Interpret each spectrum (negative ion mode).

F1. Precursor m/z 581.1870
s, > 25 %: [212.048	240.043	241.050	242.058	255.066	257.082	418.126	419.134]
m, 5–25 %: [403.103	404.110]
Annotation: C27H33O14-; most likely C27H34O14 as [M-H]-. No structure assigned. CE 27.5.

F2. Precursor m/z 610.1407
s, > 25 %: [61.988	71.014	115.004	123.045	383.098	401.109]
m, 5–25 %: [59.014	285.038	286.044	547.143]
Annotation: Low-mass fragments fit 123.045 C7H7O2-, 115.004 C4H3O4-, 71.014 C3H3O2-, 59.014 C2H3O2-. No formula scored well. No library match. CE 27.5.

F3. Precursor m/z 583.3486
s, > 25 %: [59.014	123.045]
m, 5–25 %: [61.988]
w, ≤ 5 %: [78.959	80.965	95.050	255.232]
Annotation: Low-mass fragments fit 123.045 C7H7O2-, 59.014 C2H3O2-. No formula scored well. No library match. CE 27.5.

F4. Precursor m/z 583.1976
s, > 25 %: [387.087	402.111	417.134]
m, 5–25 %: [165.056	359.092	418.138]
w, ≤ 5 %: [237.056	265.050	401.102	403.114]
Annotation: Best ion formula, uncertain: C34H31O9-. CE 27.5.

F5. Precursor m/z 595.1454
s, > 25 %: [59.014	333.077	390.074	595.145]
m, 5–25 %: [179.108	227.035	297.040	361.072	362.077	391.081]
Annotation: Best ion formula, uncertain: C30H27O13-. CE 27.5.

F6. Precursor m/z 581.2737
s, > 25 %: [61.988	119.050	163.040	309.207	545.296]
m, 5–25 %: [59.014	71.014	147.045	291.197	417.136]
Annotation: Low-mass fragments fit 119.050 C8H7O-, 71.014 C3H3O2-, 59.014 C2H3O2-. No formula scored well. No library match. CE 27.5.

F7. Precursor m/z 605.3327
s, > 25 %: [59.014 [C2H3O2-]	123.045 [C7H7O2-]]
w, ≤ 5 %: [95.050]
Annotation: Best ion formula, uncertain: C33H49O10-. CE 27.5.

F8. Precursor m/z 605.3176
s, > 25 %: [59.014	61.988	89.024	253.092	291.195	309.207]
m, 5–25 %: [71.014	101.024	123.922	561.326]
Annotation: Low-mass fragments fit 101.024 C4H5O3-, 89.024 C3H5O3-, 71.014 C3H3O2-, 59.014 C2H3O2-. No formula scored well. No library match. CE 27.5.

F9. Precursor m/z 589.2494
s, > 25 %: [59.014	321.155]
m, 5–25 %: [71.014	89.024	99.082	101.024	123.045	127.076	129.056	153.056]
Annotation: Low-mass fragments fit 129.056 C6H9O3-, 127.076 C7H11O2-, 123.045 C7H7O2-, 101.024 C4H5O3-, 99.082 C6H11O-, 89.024 C3H5O3-, 71.014 C3H3O2-, 59.014 C2H3O2-. Tentative formulas, best first: C32H37N4O5S- (score 0.12, explains 93%). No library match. CE 27.5.

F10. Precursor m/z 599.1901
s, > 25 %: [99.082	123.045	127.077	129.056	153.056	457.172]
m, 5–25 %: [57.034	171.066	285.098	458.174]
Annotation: Low-mass fragments fit 153.056 C8H9O3-, 129.056 C6H9O3-, 127.077 C7H11O2-, 123.045 C7H7O2-, 99.082 C6H11O-, 57.034 C3H5O-. No formula scored well. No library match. CE 27.5.

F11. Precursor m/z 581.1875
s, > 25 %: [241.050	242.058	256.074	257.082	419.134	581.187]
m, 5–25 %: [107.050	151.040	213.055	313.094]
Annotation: C27H33O14-; most likely C27H34O14 as [M-H]-. No structure assigned. CE 27.5.

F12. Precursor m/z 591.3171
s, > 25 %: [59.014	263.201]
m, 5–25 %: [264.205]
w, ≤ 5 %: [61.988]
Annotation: Best ion formula, uncertain: C32H47O10-. CE 27.5.

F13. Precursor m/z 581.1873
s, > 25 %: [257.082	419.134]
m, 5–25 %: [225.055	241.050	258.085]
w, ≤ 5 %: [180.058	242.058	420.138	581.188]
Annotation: C27H33O14-; most likely C27H34O14 as [M-H]-. No structure assigned. CE 27.5.

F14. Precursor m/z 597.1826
s, > 25 %: [123.045 [C7H7O2-]	150.032 [C8H6O3-•]	153.056 [C8H9O3-]	165.056 [C9H9O3-]	315.108	597.179 [C27H33O15- (precursor)]]
m, 5–25 %: [61.988	96.960	195.066	461.145 [C23H25O10- loss of C4H8O5]]
Annotation: Best ion formula, uncertain: C27H33O15-. CE 27.5.

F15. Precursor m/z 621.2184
s, > 25 %: [59.014 [C2H3O2-]	205.123 [C13H17O2-]]
m, 5–25 %: [161.134 [C12H17-]	249.113 [C14H17O4-]	367.175	517.206]
w, ≤ 5 %: [61.988	309.135 [C16H21O6-]	535.220	577.229]
Annotation: C30H37O14-; most likely C30H38O14 as [M-H]-. No structure assigned. CE 27.5.

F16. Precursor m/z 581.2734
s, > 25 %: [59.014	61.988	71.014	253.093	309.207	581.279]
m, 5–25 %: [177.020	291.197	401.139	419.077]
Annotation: Low-mass fragments fit 71.014 C3H3O2-, 59.014 C2H3O2-. Tentative formulas, best first: C27H42N4O8P- (score 0.09, explains 91%). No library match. CE 27.5.

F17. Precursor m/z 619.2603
s, > 25 %: [59.014 [C2H3O2-]	153.056 [C8H9O3-]	439.160]
m, 5–25 %: [71.014 [C3H3O2-]	89.024 [C3H5O3-]	113.025 [C5H5O3-]	123.045 [C7H7O2-]	127.076 [C7H11O2-]	171.066 [C8H11O4-]	179.056 [C6H11O6-]]
Annotation: Best ion formula, uncertain: C28H43O15-. CE 27.5.

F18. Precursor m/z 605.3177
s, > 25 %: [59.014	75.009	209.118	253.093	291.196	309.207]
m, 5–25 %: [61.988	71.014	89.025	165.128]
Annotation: Composition C29H49O13-; not identified further. CE 27.5.

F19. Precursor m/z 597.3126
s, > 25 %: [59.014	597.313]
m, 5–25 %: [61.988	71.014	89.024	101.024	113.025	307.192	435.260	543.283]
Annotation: Precursor loses 3 H2O to 543.283. Low-mass fragments fit 113.025 C5H5O3-, 101.024 C4H5O3-, 89.024 C3H5O3-, 71.014 C3H3O2-, 59.014 C2H3O2-. No formula scored well. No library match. CE 27.5.

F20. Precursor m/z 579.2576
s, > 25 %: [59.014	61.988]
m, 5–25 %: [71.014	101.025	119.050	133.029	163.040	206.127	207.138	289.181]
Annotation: Low-mass fragments fit 101.025 C4H5O3-, 71.014 C3H3O2-, 59.014 C2H3O2-. No formula scored well. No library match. CE 27.5.

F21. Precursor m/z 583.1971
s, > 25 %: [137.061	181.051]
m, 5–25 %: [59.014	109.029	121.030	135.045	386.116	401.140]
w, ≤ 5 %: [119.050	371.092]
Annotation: Low-mass fragments fit 121.030 C7H5O2-, 109.029 C6H5O2-, 59.014 C2H3O2-. Tentative formulas, best first: C26H35N2O11S- (score 0.19, explains 96%). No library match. CE 27.5.

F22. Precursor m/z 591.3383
s, > 25 %: [59.014 [C2H3O2-]	71.014 [C3H3O2-]	487.327	505.338]
m, 5–25 %: [73.030 [C3H5O2-]	85.030 [C4H5O2-]	101.024 [C4H5O3-]	113.024 [C5H5O3-]	226.064 [C14H10O3-•]	241.087 [C15H13O3-]]
Annotation: C29H51O12-; most likely C29H52O12 as [M-H]-. No structure assigned. CE 27.5.

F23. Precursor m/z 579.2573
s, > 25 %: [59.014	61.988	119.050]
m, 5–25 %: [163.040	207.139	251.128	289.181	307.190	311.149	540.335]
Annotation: Low-mass fragments fit 59.014 C2H3O2-. No formula scored well. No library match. CE 27.5.

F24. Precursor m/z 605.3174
s, > 25 %: [59.014 [C2H3O2-]	71.014 [C3H3O2-]	501.307	519.318 [C26H47O10- loss of C3H2O3]]
m, 5–25 %: [73.029 [C3H5O2-]	85.029 [C4H5O2-]	89.024 [C3H5O3-]	101.024 [C4H5O3-]	113.024 [C5H5O3-]	502.307]
Annotation: C29H49O13-; most likely C29H50O13 as [M-H]-. No structure assigned. CE 27.5.

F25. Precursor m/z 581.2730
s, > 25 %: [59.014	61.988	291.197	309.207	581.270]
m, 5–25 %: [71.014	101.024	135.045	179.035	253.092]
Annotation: Composition C27H46ClO11-; not identified further. CE 27.5.

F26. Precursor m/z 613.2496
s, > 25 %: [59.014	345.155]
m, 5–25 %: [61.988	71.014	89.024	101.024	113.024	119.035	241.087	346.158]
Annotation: Composition C29H41O14-; not identified further. CE 27.5.

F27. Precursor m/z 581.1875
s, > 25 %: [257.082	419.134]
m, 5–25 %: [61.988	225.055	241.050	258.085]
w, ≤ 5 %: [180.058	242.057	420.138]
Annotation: C27H33O14-; most likely C27H34O14 as [M-H]-. No structure assigned. CE 27.5.

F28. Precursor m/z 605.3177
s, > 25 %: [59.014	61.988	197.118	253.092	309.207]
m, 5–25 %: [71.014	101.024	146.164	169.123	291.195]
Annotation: Low-mass fragments fit 101.024 C4H5O3-, 71.014 C3H3O2-, 59.014 C2H3O2-. No formula scored well. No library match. CE 27.5.

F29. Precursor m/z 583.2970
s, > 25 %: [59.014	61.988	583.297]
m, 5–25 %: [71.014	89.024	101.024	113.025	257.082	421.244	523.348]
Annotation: Composition C26H47O14-; not identified further. CE 27.5.

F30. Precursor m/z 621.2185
s, > 25 %: [59.014 [C2H3O2-]	205.124 [C13H17O2-]]
m, 5–25 %: [61.988	116.929	161.134 [C12H17-]	249.113	367.177 [C19H27O7-]]
w, ≤ 5 %: [517.211 [C27H33O10- loss of C3H4O4]	535.217	577.224]
Annotation: Best ion formula, uncertain: C30H37O14-. CE 27.5.

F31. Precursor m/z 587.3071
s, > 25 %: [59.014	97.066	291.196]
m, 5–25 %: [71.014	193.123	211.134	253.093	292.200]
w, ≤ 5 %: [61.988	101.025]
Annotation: Composition C29H47O12-; not identified further. CE 27.5.

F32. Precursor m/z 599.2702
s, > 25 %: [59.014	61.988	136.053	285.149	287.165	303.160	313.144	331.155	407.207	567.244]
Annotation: Best ion formula, uncertain: C29H43O13-. CE 27.5.

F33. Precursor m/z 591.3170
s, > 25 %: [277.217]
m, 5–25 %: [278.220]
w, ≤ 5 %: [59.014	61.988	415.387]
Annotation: Best ion formula, uncertain: C32H47O10-. CE 27.5.

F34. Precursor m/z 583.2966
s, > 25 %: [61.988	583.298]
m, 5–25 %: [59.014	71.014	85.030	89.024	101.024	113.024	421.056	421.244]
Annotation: Composition C26H47O14-; not identified further. CE 27.5.

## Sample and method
Organism listed for the study: Bletilla striata
MS platform: Q Exactive
Data set: Reference metabolome of Bletilla striata, several tissues, redundant spectra removed
